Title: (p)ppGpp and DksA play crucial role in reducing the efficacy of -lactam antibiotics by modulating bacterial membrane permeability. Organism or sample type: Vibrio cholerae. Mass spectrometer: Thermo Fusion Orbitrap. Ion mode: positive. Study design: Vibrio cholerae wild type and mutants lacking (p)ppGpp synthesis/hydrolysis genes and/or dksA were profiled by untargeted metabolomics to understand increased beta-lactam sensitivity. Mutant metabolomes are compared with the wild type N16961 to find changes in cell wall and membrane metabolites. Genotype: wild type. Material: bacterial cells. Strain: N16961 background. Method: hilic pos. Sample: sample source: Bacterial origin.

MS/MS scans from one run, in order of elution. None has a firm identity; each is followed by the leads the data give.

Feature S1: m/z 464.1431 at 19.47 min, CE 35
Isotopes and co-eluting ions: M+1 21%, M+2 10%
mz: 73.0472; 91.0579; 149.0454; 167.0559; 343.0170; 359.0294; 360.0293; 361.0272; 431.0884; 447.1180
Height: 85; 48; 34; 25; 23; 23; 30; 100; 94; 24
Neutral losses: NH3 to 447.1180. Small ions: 149.0454 C5H9O5+.

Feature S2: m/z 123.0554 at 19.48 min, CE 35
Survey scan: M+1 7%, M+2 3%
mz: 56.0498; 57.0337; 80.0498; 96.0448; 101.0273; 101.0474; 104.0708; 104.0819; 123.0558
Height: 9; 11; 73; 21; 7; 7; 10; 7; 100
[M+H]+ of C6H6N2O; best candidate, uncertain: Nicotinamide, NC(=O)c1cccnc1.
Possible structures for C6H6N2O [M+H]+ (probability): Nicotinamide, NC(=O)c1cccnc1 61%; Isonicotinamide, NC(=O)c1ccncc1 28%; 4H-pyrrolo[1,2-e][1,2,5]oxadiazine, C1=NOc2cccn2C1 3%; other 8%
Assigned peaks: 56.0498: C3H6N+ (loss of C3HNO); 57.0337: C3H5O+ (loss of C3H2N2); 80.0498: C5H6N+ (loss of HNCO); 96.0448: C5H6NO+ (loss of HCN); 123.0558: C6H7N2O+ precursor

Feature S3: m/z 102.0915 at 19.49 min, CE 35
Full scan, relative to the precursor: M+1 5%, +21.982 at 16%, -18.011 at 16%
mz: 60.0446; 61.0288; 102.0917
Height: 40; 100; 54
Ion formula C5H12NO+; adduct and structure open. This scan alone may not settle the call.

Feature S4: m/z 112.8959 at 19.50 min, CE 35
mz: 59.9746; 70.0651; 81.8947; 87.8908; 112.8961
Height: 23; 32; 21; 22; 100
Likely inorganic or metal-containing ion.

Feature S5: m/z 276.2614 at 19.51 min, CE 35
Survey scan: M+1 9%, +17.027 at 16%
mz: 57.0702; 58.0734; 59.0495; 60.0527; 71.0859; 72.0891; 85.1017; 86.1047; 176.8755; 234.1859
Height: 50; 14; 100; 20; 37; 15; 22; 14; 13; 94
C16H35O3+; most likely C16H34O3 as [M+H]+. No structure assigned. The selected precursor is its M+1 isotope peak.

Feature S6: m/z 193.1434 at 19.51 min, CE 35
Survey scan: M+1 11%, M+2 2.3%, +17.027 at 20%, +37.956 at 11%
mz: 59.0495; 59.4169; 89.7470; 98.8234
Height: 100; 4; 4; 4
Ion formula C9H21O4+; adduct and structure open.
Assigned peaks: 59.0495: C3H7O+

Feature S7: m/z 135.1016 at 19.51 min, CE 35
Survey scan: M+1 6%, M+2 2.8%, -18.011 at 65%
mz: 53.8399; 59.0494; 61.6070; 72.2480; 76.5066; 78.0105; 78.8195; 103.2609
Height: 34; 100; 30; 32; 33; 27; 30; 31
Ion formula C6H15O3+; adduct and structure open. This scan alone may not settle the call. Much of the strong signal is not assigned to this ion.

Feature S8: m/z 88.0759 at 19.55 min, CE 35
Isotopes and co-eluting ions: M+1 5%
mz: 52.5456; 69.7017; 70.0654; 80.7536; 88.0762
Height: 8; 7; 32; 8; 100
C4H10NO+; most likely C4H9NO as [M+H]+. No structure assigned. This scan alone may not settle the call.
Possible structures for C4H9NO [M+H]+ (probability): 2-(1-Aziridinyl)ethanol, OCCN1CC1 29%; 2-aminobut-3-en-2-ol, C=CC(C)(N)O 4%; other 67%
Assigned peaks: 70.0654: C4H8N+ (loss of H2O); 88.0762: C4H10NO+ precursor

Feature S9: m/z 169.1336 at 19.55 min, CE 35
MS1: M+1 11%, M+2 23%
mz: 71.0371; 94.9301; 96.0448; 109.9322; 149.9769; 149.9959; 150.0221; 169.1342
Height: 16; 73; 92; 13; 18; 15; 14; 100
Best ion formula, uncertain: C9H17N2O+.

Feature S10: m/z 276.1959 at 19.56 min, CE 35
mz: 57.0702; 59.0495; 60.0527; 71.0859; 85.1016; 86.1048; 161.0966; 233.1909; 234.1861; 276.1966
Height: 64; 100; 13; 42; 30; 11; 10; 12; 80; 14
C17H26NO2+; most likely C17H25NO2 as [M+H]+. No structure assigned. The spectrum may be mixed.
Assigned peaks: 57.0702: C4H9+; 59.0495: C3H7O+; 71.0859: C5H11+; 85.1016: C6H13+; 161.0966: C11H13O+; 233.1909: C16H25O+ (loss of HNCO); 234.1861: C15H24NO+ (loss of C2H2O); 276.1966: C17H26NO2+ precursor

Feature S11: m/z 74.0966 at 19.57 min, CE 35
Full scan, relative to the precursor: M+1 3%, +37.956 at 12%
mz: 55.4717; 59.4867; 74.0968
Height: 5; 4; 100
Best ion formula, uncertain: C4H12N+. This scan alone may not settle the call.

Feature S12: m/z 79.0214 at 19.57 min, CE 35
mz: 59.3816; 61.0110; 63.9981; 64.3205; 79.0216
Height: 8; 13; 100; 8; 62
[M+H]+ of C2H6OS; best candidate, uncertain: Dimethyl sulfoxide, C[S+](C)[O-].
Possible structures for C2H6OS [M+H]+ (probability): Dimethyl sulfoxide, C[S+](C)[O-] 69%; other 31%
Assigned peaks: 61.0110: C2H5S+ (loss of H2O); 79.0216: C2H7OS+ precursor

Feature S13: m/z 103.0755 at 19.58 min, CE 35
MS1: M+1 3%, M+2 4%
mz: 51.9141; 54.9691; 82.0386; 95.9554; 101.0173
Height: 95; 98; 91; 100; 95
C5H11O2+; most likely C5H10O2 as [M+H]+. No structure assigned. Much of the strong signal is not assigned to this ion.

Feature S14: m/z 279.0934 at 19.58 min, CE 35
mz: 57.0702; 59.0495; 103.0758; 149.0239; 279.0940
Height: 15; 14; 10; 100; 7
Best ion formula, uncertain: C18H16OP+. Much of the strong signal is not assigned to this ion. The spectrum may be mixed.

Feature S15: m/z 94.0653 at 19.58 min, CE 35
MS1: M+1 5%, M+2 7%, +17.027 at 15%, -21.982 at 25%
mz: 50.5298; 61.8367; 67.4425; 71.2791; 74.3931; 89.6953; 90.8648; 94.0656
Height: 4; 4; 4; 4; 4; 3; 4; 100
Ion formula C6H8N+; adduct and structure open. This scan alone may not settle the call.

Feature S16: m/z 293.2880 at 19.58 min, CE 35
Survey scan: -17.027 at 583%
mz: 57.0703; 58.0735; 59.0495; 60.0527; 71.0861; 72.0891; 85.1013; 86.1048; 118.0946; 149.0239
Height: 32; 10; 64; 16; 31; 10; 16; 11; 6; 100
C16H38NO3+; most likely C16H34O3 as [M+NH4]+. No structure assigned. The selected precursor is its M+1 isotope peak.

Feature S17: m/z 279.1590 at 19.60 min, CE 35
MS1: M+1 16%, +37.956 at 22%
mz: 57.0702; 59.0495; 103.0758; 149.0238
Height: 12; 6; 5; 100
Tentatively Dibutyl phthalate, CCCCOC(=O)c1ccccc1C(=O)OCCCC or a related isomer (C16H22O4, [M+H]+). Class: Benzene and substituted derivatives.
Possible structures for C16H22O4 [M+H]+ (probability): Dibutyl phthalate, CCCCOC(=O)c1ccccc1C(=O)OCCCC 55%; Diisobutyl phthalate, CC(C)COC(=O)c1ccccc1C(=O)OCC(C)C 6%; other 39%
Assigned peaks: 57.0702: C4H9+; 59.0495: C3H7O+; 103.0758: C5H11O2+; 149.0238: C8H5O3+

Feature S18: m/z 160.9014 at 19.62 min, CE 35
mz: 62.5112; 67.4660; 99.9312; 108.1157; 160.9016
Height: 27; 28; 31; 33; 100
Likely inorganic or metal-containing ion. This scan alone may not settle the call.

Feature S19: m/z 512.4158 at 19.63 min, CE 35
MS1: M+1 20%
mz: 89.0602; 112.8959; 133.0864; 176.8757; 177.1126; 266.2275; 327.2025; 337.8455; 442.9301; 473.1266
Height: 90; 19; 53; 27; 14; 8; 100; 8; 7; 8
C26H58NO8+; most likely C26H54O8 as [M+NH4]+. No structure assigned. This scan alone may not settle the call.
Possible structures for C26H54O8 [M+NH4]+ (probability): Dodecylheptaglycol, CCCCCCCCCCCCOCCOCCOCCOCCOCCOCCOCCO 25%; CCCCCCOCCOCCOCCOCCOCCOCCOCCOCCCCCC 3%; other 72%
Assigned peaks: 89.0602: C4H9O2+; 133.0864: C6H13O3+; 177.1126: C8H17O4+; 327.2025: C14H31O8+

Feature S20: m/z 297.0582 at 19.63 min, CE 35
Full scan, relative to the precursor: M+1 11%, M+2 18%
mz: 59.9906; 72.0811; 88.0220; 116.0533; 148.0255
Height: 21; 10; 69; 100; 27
Best ion formula, uncertain: C9H17N2O5S2+. Class: Organonitrogen compounds.
Assigned peaks: 59.9906: CH2NS+; 72.0811: C4H10N+; 88.0220: C3H6NS+; 116.0533: C5H10NS+

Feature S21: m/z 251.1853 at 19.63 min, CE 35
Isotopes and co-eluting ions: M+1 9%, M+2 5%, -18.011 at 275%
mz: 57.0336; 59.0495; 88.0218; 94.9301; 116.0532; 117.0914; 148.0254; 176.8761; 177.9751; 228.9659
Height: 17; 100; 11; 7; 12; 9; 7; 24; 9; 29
[M+H]+ of C12H26O5; best candidate, uncertain: Tetrapropylene glycol, CC(O)COC(C)COC(C)COC(C)CO. This scan alone may not settle the call.
Possible structures for C12H26O5 [M+H]+ (probability): Tetrapropylene glycol, CC(O)COC(C)COC(C)COC(C)CO 64%; other 36%
Assigned peaks: 57.0336: C3H5O+; 59.0495: C3H7O+; 117.0914: C6H13O2+

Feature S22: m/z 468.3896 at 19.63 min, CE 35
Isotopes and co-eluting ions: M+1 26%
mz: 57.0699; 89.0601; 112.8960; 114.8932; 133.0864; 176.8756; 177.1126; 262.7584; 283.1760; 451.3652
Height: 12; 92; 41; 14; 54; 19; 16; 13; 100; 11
Best ion formula, uncertain: C24H54NO7+.
Possible structures for C24H50O7 [M+NH4]+ (probability): Hexaethylene glycol monododecyl ether, CCCCCCCCCCCCOCCOCCOCCOCCOCCOCCO 35%; other 65%
Assigned peaks: 57.0699: C4H9+; 283.1760: C12H27O7+; 451.3652: C24H51O7+ (loss of NH3)

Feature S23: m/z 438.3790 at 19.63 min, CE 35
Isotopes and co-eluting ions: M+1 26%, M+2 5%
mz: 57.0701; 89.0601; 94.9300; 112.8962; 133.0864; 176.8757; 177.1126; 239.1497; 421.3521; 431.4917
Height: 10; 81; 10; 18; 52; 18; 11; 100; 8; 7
C23H52NO6+; most likely C23H48O6 as [M+NH4]+. No structure assigned. Class: Organooxygen compounds.
Possible structures for C23H48O6 [M+NH4]+ (probability): 2-[2-[2-[2-(2-tridecoxyethoxy)ethoxy]ethoxy]ethoxy]ethanol, CCCCCCCCCCCCCOCCOCCOCCOCCOCCO 15%; CCCCCCCCCCCC(C)OCCOCCOCCOCCOCCO (in silico) 5%; other 80%
Assigned peaks: 57.0701: C4H9+; 239.1497: C10H23O6+

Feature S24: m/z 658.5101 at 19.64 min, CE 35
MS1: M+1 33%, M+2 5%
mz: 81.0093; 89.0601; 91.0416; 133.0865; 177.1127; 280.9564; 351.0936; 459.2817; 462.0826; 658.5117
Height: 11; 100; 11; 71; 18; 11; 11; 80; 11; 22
C33H72NO11+; most likely C33H68O11 as [M+NH4]+. No structure assigned. Class: Organooxygen compounds.
Possible structures for C33H68O11 [M+NH4]+ (probability): C13-Alcohol-10-ethoxylate, CCCCCCCCCCCCCOCCOCCOCCOCCOCCOCCOCCOCCOCCOCCO 22%; CCCCCCCCCCCC(C)OCCOCCOCCOCCOCCOCCOCCOCCOCCOCCO 20%; CC(C)CCCCCCCCCCOCCOCCOCCOCCOCCOCCOCCOCCOCCOCCO 5%; other 53%
Assigned peaks: 89.0601: C4H9O2+; 133.0865: C6H13O3+; 177.1127: C8H17O4+; 459.2817: C20H43O11+; 658.5117: C33H72NO11+ precursor

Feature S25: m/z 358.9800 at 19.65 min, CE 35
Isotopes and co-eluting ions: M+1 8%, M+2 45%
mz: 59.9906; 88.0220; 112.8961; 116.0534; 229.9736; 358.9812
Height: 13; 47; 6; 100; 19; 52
Probably not a sample metabolite as such: aluminium adduct ion, AlC15H8O7S+.

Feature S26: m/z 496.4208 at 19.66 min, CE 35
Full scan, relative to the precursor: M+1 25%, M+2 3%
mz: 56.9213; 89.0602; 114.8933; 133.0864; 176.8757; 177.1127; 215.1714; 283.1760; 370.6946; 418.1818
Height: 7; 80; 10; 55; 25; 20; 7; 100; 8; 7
C26H58NO7+; most likely C26H54O7 as [M+NH4]+. No structure assigned.
Possible structures for C26H54O7 [M+NH4]+ (probability): 3,6,9,12,15,18-Hexaoxadotriacontan-1-ol, CCCCCCCCCCCCCCOCCOCCOCCOCCOCCOCCO 30%; CCCCCCCCCCCCC(C)OCCOCCOCCOCCOCCOCCO (in silico) 7%; other 63%
Assigned peaks: 283.1760: C12H27O7+

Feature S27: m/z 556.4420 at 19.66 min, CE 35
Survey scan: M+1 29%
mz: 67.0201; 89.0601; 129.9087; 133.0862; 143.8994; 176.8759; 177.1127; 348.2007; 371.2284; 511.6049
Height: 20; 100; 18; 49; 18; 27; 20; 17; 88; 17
C28H62NO9+; most likely C28H58O9 as [M+NH4]+. No structure assigned. This spectrum alone may not be enough to confirm it.
Possible structures for C28H58O9 [M+NH4]+ (probability): Octaethylene glycol monododecyl ether, CCCCCCCCCCCCOCCOCCOCCOCCOCCOCCOCCOCCO 52%; other 48%
Assigned peaks: 89.0601: C4H9O2+; 133.0862: C6H13O3+; 177.1127: C8H17O4+; 371.2284: C16H35O9+

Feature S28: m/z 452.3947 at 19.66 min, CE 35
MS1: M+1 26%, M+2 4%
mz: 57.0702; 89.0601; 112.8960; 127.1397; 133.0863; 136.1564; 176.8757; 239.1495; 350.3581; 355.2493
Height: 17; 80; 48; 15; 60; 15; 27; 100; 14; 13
C24H54NO6+; most likely C24H50O6 as [M+NH4]+. No structure assigned.
Possible structures for C24H50O6 [M+NH4]+ (probability): CCCCCCCCCCCCCCOCCOCCOCCOCCOCCO 37%; CCCCCCCCCCC(C)CCOCCOCCOCCOCCOCCO (in silico) 3%; CCCCCCCCCCCCC(C)OCCOCCOCCOCCOCCO (in silico) 3%; other 57%
Assigned peaks: 57.0702: C4H9+; 239.1495: C10H23O6+

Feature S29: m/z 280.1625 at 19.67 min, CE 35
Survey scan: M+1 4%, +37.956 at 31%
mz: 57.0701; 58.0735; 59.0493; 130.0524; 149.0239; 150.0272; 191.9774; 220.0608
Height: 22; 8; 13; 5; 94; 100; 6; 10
C16H23O4+; most likely C16H22O4 as [M+H]+. No structure assigned. Class: Benzene and substituted derivatives. The selected precursor is its M+1 isotope peak.

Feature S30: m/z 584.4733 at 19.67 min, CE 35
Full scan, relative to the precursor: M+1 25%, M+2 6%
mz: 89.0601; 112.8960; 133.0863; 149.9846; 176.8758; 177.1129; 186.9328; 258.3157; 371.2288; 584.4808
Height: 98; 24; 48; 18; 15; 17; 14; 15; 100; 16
Best ion formula, uncertain: C30H66NO9+.
Possible structures for C30H62O9 [M+NH4]+ (probability): CCCCCCCCCCCCCCOCCOCCOCCOCCOCCOCCOCCOCCO 46%; other 54%
Assigned peaks: 89.0601: C4H9O2+; 133.0863: C6H13O3+; 177.1129: C8H17O4+; 371.2288: C16H35O9+; 584.4808: C30H66NO9+ precursor
